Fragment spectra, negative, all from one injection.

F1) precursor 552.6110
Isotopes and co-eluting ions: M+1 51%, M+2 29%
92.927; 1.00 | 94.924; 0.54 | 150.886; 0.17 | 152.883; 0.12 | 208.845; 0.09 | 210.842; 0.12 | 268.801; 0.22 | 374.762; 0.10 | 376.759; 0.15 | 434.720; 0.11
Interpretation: Likely inorganic or metal-containing ion. Confidence 0.80. RT 1.2 min. Collision energy 30.

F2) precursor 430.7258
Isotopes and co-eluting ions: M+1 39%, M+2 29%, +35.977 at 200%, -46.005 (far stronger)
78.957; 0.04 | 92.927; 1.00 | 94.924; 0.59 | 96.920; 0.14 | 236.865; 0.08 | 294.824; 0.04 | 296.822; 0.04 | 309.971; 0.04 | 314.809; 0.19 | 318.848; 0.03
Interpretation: Likely inorganic or metal-containing ion. Confidence 0.80. RT 1.2 min. Collision energy 30.

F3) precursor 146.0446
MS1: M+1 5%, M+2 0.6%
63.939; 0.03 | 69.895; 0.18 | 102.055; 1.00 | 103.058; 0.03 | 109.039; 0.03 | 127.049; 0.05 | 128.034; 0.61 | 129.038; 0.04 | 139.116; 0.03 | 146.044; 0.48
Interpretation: Losses from the precursor: CO2 to 102.055. No formula scored well. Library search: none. RT 1.2 min. Collision energy 30.

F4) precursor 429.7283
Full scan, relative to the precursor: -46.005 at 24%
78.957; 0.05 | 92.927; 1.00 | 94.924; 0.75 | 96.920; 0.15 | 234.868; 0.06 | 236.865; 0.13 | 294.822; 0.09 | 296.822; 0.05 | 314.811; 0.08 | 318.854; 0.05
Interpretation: Likely inorganic or metal-containing ion. Confidence 0.80. RT 1.2 min. Collision energy 30.

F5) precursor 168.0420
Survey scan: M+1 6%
78.957; 1.00 O3P- (C4H11NO lost) | 92.927; 0.05 | 94.924; 0.09 | 96.968; 0.02 | 100.039; 0.05
Interpretation: [M-H]- of C4H12NO4P; best candidate, uncertain: Demanyl phosphate, CN(C)CCOP(=O)(O)O. Confidence 0.67. RT 1.2 min. Collision energy 30.
Chance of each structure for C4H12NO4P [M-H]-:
  67% Demanyl phosphate, CN(C)CCOP(=O)(O)O
  33% something else

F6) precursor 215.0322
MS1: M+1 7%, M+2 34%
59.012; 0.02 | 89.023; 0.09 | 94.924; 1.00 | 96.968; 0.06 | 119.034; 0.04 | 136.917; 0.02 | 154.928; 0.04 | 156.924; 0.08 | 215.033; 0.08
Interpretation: Likely inorganic or metal-containing ion. Confidence 0.80. RT 1.2 min. Collision energy 30.

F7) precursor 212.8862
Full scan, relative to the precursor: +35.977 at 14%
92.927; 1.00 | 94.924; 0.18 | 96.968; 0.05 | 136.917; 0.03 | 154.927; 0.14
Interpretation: Likely inorganic or metal-containing ion. Confidence 0.80. RT 1.2 min. Collision energy 30.

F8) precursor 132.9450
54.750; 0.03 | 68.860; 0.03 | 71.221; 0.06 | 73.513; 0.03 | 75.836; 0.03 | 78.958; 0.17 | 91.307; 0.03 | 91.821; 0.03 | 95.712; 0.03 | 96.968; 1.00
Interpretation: Likely inorganic or metal-containing ion. Confidence 0.80. RT 1.2 min. Collision energy 30.

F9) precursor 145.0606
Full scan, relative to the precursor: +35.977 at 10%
84.044; 0.05 C4H6NO- (CH3NO2 lost) | 95.891; 0.03 | 102.054; 1.00 C4H8NO2- (HNCO lost) | 109.039; 0.03 | 125.034; 0.04 | 127.050; 0.13 C5H7N2O2- (H2O lost) | 128.034; 0.63 C5H6NO3- (NH3 lost) | 145.061; 0.15 C5H9N2O3- precursor
Interpretation: [M-H]- of C5H10N2O3, probably Glutamine, NC(=O)CCC(N)C(=O)O. Confidence 0.83. RT 1.2 min. Collision energy 30.
Chance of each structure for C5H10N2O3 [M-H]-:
  83% Glutamine, NC(=O)CCC(N)C(=O)O
  17% something else

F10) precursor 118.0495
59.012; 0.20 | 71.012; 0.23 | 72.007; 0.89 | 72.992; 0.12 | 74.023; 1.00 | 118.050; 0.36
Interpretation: Losses from the precursor: C2H7N to 72.992, C2H6O to 72.007. No formula scored well. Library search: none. RT 1.2 min. Collision energy 30.

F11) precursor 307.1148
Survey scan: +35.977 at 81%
87.008; 0.17 C3H3O3- | 101.023; 0.10 C4H5O3- | 126.904; 0.20 | 127.049; 0.04 C5H7N2O2- | 128.035; 0.06 C5H6NO3- | 145.060; 1.00 C5H9N2O3- | 146.044; 0.19 C5H8NO4- | 170.046; 0.04 | 200.057; 0.03 | 217.082; 0.06 C8H13N2O5- (C3H6O3 lost)
Interpretation: C11H19N2O8-; most likely C11H20N2O8 as [M-H]-. No structure assigned. Confidence 0.87. RT 1.2 min. Collision energy 30.

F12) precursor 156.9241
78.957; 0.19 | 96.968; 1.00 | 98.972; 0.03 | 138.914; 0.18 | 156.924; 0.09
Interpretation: Likely inorganic or metal-containing ion. Confidence 0.80. RT 1.2 min. Collision energy 30.

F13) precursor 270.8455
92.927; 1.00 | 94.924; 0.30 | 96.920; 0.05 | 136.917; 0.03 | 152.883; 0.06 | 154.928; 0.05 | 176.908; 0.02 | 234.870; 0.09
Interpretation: Likely inorganic or metal-containing ion. Confidence 0.80. RT 1.2 min. Collision energy 30.

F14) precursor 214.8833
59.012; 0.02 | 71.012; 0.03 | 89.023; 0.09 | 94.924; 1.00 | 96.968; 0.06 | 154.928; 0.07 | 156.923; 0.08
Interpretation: Likely inorganic or metal-containing ion. Confidence 0.80. The spectrum may be mixed. RT 1.2 min. Collision energy 30.

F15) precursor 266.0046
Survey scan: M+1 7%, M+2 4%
78.957; 0.02 | 92.927; 0.58 | 96.968; 0.06 H2O4P- | 102.054; 0.08 C4H8NO2- | 128.034; 0.18 C5H6NO3- | 145.060; 0.04 | 146.044; 1.00 C5H8NO4- | 147.049; 0.03 | 150.886; 0.12
Interpretation: Tentative composition C5H10NNaO8P-. Class: Carboxylic acids and derivatives. This ion alone may not settle the call. Confidence 0.70. RT 1.2 min. Collision energy 30.

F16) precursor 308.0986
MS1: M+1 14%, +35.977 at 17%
87.007; 0.77 C3H3O3- | 92.927; 0.17 | 98.060; 0.06 C5H8NO- | 101.023; 0.14 C4H5O3- | 128.034; 0.22 C5H6NO3- | 145.060; 1.00 | 146.044; 0.97 C5H8NO4- | 170.046; 0.15 | 200.057; 0.13 | 218.067; 0.09
Interpretation: C11H18NO9-; most likely C11H19NO9 as [M-H]-. No structure assigned. Class: Carboxylic acids and derivatives. Confidence 0.99. RT 1.2 min. Collision energy 30.
Chance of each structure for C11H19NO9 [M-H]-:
  30% N-acetylneuraminate, CC(=O)NC1C(O)CC(O)(C(=O)O)OC1C(O)C(O)CO
  11% NC(CCC(=O)O)C(=O)OC(C=O)C(O)C(O)C(O)CO
  9% NC(CCC(=O)O)C(=O)OCC(O)C(O)C(O)C(O)C=O
  4% NC(CCC(=O)OC(C=O)C(O)C(O)C(O)CO)C(=O)O
  46% something else

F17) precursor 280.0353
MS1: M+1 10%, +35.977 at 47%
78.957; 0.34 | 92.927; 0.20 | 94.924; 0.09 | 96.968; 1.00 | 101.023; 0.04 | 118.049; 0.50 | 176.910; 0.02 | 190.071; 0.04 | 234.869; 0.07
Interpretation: Likely inorganic or metal-containing ion. Confidence 0.80. RT 1.2 min. Collision energy 30.

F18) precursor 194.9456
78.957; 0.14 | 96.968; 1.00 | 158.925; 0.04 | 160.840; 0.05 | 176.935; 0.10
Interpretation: Likely inorganic or metal-containing ion. Confidence 0.80. RT 1.2 min. Collision energy 30.

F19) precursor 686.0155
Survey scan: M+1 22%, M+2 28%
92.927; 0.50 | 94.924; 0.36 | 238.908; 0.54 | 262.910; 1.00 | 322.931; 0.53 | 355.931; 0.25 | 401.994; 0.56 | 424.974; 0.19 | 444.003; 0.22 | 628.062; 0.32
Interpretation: Likely inorganic or metal-containing ion. Confidence 0.80. RT 1.2 min. Collision energy 30.

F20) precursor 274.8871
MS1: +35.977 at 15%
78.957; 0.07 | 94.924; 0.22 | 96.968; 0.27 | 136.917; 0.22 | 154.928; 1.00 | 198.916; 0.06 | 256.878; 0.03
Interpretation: Likely inorganic or metal-containing ion. Confidence 0.80. RT 1.3 min. Collision energy 30.

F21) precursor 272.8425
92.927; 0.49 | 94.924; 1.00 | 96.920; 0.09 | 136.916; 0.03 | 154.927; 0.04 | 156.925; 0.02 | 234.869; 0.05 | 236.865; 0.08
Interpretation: Likely inorganic or metal-containing ion. Confidence 0.80. RT 1.3 min. Collision energy 30.

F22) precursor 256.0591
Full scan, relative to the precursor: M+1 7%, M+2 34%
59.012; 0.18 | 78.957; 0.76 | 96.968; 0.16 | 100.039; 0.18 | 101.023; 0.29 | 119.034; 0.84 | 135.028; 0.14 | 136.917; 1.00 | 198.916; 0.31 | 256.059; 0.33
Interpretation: Tentative composition C8H15ClNO6-. Much of the strong signal is not assigned to this ion. RT 1.3 min. Collision energy 30.

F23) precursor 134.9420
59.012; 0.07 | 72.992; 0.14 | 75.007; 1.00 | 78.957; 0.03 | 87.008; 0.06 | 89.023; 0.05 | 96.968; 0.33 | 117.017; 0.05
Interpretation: No formula scored well. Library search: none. RT 1.3 min. Collision energy 30.

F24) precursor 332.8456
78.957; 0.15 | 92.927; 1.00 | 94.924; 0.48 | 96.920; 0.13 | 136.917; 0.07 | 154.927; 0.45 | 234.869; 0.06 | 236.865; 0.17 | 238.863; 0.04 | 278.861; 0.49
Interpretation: Likely inorganic or metal-containing ion. Confidence 0.80. RT 1.3 min. Collision energy 30.

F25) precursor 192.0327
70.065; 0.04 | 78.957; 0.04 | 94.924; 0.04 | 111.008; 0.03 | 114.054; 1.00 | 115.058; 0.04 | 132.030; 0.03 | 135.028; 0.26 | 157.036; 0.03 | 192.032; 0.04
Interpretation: Candidate ion formulas, none certain: C6H10NO4S-, score 0.37. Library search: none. RT 1.3 min. Collision energy 30.

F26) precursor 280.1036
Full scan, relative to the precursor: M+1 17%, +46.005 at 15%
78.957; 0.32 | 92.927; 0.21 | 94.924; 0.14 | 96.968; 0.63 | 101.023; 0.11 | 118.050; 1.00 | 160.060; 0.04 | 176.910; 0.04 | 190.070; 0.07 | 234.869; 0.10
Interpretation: Tentative composition C10H18NO8-. Much of the strong signal is not assigned to this ion. RT 1.3 min. Collision energy 30.

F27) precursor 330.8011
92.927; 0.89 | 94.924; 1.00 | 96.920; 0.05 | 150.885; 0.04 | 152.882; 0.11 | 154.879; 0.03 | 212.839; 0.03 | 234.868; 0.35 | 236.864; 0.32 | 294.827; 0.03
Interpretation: Likely inorganic or metal-containing ion. Confidence 0.80. RT 1.3 min. Collision energy 30.

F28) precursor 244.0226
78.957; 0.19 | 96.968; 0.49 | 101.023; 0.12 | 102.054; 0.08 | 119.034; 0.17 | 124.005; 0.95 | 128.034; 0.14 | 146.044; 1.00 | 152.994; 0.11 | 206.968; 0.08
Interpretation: Losses from the precursor: H3PO4 to 146.044. No formula scored well. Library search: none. RT 1.3 min. Collision energy 30.

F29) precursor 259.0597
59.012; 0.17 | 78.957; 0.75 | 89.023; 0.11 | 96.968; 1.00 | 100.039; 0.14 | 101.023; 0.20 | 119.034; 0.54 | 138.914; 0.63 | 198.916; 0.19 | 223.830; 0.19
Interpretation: No formula scored well. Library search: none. RT 1.3 min. Collision energy 30.

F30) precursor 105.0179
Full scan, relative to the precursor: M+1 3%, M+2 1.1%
59.013; 0.15 C2H3O2- (CH2O2 lost) | 72.992; 0.57 C2HO3- (CH4O lost) | 73.995; 0.01 | 75.007; 0.11 C2H3O3- (CH2O lost) | 105.018; 1.00 C3H5O4- precursor
Interpretation: Tentative composition C3H5O4-. Confidence 0.85. RT 1.3 min. Collision energy 30.

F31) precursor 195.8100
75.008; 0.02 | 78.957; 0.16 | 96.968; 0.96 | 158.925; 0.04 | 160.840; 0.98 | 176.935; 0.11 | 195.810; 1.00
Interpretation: Likely inorganic or metal-containing ion. Confidence 0.80. RT 1.3 min. Collision energy 30.

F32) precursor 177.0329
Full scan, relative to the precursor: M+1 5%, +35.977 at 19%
58.028; 0.22 C2H4NO- | 74.023; 0.43 C2H4NO2- | 78.957; 0.96 | 99.055; 0.36 C4H7N2O- (CH2O2S lost) | 101.004; 0.04 | 131.045; 0.12 C4H7N2O3- (CH2S lost) | 133.029; 0.07 | 143.045; 1.00 C5H7N2O3- (H2S lost) | 146.026; 0.04 | 158.925; 0.40
Interpretation: [M-H]- of C5H10N2O3S; probably Cys-gly, NC(CS)C(=O)NCC(=O)O or a near isomer. Confidence 0.77. RT 1.3 min. Collision energy 30.
Chance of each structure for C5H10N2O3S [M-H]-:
  77% Cys-gly, NC(CS)C(=O)NCC(=O)O
  23% something else

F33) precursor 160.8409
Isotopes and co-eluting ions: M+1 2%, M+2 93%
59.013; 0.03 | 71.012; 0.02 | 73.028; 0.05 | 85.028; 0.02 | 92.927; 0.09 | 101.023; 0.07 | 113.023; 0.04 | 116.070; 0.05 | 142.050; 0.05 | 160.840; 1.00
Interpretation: No formula scored well. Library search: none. RT 1.3 min. Collision energy 30.

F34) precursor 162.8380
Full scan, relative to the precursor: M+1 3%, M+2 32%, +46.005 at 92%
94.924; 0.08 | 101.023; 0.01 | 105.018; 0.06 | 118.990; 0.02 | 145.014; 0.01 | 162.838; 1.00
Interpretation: No formula scored well. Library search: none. RT 1.3 min. Collision energy 30.

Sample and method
Organism or sample type: Homo sapiens
Mass spectrometer: Agilent 6545 QTOF
Material: breast cancer cells
Genotype: KDM2B knockdown (shKDM2B)
Strain: MDA-MB-231
Extract: 80% methanol
Sample: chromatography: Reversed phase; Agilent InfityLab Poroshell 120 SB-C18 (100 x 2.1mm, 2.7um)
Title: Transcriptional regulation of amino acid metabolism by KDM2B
